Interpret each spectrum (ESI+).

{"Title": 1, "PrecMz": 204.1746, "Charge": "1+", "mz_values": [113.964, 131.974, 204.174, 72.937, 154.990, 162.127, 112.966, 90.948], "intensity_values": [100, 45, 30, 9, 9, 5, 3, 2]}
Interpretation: Ion formula probably C14H22N+. This spectrum alone may not be enough to confirm it. Much of the strong signal is not assigned to this ion. Elutes at 542 s.

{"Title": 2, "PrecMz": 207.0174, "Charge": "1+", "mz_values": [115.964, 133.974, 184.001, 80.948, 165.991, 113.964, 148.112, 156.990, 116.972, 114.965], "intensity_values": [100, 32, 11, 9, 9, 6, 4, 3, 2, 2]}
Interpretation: Likely inorganic or metal-containing ion. (p = 0.80). Elutes at 537 s.

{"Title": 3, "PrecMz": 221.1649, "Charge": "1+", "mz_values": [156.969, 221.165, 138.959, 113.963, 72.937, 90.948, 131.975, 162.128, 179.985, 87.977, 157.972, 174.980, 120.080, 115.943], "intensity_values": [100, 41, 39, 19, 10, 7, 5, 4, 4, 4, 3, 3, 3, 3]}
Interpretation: Likely inorganic or metal-containing ion. (p = 0.80). Elutes at 538 s.

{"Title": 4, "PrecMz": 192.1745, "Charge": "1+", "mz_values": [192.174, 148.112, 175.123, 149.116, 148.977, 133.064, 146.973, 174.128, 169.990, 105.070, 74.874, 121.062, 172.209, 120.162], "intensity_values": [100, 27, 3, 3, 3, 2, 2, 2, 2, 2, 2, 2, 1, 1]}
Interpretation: Ion formula C13H22N+; adduct and structure open. A better scan would help confirm this. (p = 0.94). Elutes at 541 s.
Peak formulas, by exact mass: 192.174 C13H22N+ (precursor); 148.112 C10H14N+ (C3H8 lost); 105.070 C8H9+ (C5H13N lost)

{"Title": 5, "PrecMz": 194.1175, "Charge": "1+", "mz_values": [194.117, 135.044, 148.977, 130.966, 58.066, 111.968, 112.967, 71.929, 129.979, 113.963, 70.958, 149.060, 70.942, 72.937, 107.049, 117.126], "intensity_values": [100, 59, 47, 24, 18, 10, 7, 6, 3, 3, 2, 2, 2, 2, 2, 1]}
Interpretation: C11H16NO2+; most likely C11H16NO2 as [M]+. No structure assigned. Elutes at 537 s.

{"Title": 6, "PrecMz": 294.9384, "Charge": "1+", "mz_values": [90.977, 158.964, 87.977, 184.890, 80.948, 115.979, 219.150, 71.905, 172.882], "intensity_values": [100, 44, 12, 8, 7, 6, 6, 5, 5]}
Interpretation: Likely inorganic or metal-containing ion. (p = 0.80). Elutes at 540 s.

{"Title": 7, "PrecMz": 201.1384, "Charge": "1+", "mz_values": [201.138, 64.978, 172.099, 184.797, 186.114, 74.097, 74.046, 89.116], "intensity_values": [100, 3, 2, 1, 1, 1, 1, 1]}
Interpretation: Ion formula C13H17N2+; adduct and structure open. A better scan would help confirm this. Elutes at 539 s.

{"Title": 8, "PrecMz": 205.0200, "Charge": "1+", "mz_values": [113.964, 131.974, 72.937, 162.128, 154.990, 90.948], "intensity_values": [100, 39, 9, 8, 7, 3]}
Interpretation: Likely inorganic or metal-containing ion. (p = 0.80). Elutes at 538 s.

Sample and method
Instrument: Q Exactive
Run type: blank
Method: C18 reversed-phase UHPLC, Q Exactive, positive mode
Dataset: SEED - Rat Cecum
